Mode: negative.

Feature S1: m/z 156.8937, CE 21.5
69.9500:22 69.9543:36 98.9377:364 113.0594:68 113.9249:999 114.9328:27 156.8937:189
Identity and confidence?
Reads as inorganic or metal-containing ion. The spectrum may be mixed. It comes off at 16.7 min.

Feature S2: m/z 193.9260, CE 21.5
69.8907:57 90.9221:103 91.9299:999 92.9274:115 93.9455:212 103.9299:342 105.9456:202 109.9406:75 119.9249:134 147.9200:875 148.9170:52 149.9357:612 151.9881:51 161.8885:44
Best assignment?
Reads as inorganic or metal-containing ion. It comes off at 16.7 min.

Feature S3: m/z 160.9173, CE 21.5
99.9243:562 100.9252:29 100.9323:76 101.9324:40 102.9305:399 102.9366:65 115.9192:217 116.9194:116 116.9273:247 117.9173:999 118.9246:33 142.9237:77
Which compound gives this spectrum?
Reads as inorganic or metal-containing ion. The spectrum may be mixed. It comes off at 16.7 min.

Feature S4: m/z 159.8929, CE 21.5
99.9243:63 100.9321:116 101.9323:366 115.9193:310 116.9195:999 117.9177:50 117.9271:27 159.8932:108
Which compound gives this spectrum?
Reads as inorganic or metal-containing ion. The spectrum may be mixed. It comes off at 16.7 min.

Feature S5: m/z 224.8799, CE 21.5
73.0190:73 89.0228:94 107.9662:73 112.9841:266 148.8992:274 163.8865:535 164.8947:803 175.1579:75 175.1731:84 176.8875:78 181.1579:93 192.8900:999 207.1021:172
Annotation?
Reads as inorganic or metal-containing ion. The spectrum may be mixed. It comes off at 16.7 min.

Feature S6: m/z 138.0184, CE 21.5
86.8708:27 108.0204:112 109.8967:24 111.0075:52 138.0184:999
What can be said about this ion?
Reads as inorganic or metal-containing ion. A better scan would help confirm this. It comes off at 16.7 min.

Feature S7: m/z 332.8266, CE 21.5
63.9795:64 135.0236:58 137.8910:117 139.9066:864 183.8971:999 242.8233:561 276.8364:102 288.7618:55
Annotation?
Reads as inorganic or metal-containing ion. It comes off at 16.7 min.

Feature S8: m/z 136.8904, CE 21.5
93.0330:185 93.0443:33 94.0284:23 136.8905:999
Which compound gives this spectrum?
Reads as inorganic or metal-containing ion. A better scan would help confirm this. It comes off at 16.7 min.

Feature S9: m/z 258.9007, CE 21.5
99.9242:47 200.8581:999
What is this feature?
Reads as inorganic or metal-containing ion. A better scan would help confirm this. It comes off at 16.7 min.

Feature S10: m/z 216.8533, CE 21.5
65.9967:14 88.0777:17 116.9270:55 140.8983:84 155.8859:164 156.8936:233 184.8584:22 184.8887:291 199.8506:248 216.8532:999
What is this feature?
Reads as inorganic or metal-containing ion. It comes off at 16.7 min.

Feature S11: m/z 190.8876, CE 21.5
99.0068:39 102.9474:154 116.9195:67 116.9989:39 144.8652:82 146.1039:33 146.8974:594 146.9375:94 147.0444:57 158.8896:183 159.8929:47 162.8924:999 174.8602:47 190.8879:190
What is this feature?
Reads as inorganic or metal-containing ion. The spectrum may be mixed. It comes off at 16.7 min.

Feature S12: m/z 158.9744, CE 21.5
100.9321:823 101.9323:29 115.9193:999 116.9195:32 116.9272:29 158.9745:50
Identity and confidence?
Reads as inorganic or metal-containing ion. It comes off at 16.7 min.

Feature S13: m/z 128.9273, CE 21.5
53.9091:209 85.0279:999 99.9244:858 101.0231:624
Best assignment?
Reads as inorganic or metal-containing ion. A better scan would help confirm this. The spectrum may be mixed. It comes off at 16.7 min.

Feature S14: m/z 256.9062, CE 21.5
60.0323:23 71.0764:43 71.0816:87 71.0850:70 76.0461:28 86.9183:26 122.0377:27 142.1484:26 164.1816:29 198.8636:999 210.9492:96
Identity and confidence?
Reads as inorganic or metal-containing ion. It comes off at 16.6 min.

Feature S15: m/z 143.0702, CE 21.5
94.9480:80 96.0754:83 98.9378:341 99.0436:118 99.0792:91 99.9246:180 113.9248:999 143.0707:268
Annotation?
Reads as inorganic or metal-containing ion. The spectrum may be mixed. It comes off at 16.7 min.

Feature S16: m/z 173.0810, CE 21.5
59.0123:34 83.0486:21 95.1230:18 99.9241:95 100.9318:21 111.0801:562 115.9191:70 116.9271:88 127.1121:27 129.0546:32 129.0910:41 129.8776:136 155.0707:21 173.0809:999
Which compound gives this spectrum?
Reads as inorganic or metal-containing ion. A better scan would help confirm this. It comes off at 16.7 min.

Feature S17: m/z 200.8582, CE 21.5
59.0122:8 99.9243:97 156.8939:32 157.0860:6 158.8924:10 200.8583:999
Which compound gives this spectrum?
Reads as inorganic or metal-containing ion. It comes off at 16.7 min.

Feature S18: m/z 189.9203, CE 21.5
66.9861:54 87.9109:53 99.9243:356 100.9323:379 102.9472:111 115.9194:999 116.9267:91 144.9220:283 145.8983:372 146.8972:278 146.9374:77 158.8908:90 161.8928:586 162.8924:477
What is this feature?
Reads as inorganic or metal-containing ion. It comes off at 16.7 min.

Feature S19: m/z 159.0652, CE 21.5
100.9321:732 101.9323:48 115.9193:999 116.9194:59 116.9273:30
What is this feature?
Reads as inorganic or metal-containing ion. The spectrum may be mixed. It comes off at 16.7 min.

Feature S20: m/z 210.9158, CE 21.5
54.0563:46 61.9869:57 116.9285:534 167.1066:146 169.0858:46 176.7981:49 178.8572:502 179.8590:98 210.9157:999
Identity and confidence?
Reads as inorganic or metal-containing ion. It comes off at 16.7 min.

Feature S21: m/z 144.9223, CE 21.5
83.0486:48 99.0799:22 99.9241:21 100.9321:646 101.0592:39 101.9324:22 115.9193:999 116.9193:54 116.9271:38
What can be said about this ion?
Reads as inorganic or metal-containing ion. It comes off at 16.7 min.

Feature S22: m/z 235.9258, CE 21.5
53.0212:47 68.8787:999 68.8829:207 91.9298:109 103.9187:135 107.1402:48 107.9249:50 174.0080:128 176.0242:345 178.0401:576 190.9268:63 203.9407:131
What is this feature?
Reads as inorganic or metal-containing ion. It comes off at 16.7 min.

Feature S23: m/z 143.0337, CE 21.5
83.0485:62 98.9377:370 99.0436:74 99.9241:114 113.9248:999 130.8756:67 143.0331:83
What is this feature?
Reads as inorganic or metal-containing ion. The spectrum may be mixed. It comes off at 16.7 min.

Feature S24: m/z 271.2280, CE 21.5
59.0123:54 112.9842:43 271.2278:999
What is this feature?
Ion formula probably C16H31O3-. A better scan would help confirm this. It comes off at 16.7 min.

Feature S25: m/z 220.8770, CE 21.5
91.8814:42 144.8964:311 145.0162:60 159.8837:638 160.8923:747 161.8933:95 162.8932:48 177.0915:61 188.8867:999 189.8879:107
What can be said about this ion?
Reads as inorganic or metal-containing ion. It comes off at 16.7 min.

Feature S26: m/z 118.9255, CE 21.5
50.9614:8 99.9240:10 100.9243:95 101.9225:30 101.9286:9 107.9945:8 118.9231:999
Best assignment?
Reads as inorganic or metal-containing ion. The spectrum may be mixed. It comes off at 16.7 min.

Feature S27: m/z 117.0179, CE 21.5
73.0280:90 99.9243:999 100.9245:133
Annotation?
Reads as inorganic or metal-containing ion. The spectrum may be mixed. It comes off at 16.7 min.

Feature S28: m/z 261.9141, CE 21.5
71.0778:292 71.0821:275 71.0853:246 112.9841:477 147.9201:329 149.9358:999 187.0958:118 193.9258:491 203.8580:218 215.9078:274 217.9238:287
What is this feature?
Reads as inorganic or metal-containing ion. It comes off at 16.7 min.

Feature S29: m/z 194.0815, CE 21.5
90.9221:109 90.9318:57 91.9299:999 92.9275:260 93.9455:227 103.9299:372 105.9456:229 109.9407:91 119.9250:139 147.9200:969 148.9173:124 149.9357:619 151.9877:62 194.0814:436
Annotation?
Reads as inorganic or metal-containing ion. The spectrum may be mixed. It comes off at 16.6 min.

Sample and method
Source: Solanum lycopersicum
Mass spectrometer: Thermo Q Exactive Plus Orbitrap
Study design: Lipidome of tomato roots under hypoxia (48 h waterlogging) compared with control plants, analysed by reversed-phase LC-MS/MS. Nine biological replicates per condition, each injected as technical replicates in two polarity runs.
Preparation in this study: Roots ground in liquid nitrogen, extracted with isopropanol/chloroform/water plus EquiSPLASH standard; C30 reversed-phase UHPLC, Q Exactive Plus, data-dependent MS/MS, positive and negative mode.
Sample: material: roots; treatment: control (no waterlogging); extract: isopropanol/chloroform/methanol lipid extraction; strain: Moneymaker; method: C30 reversed phase, negative mode
Project: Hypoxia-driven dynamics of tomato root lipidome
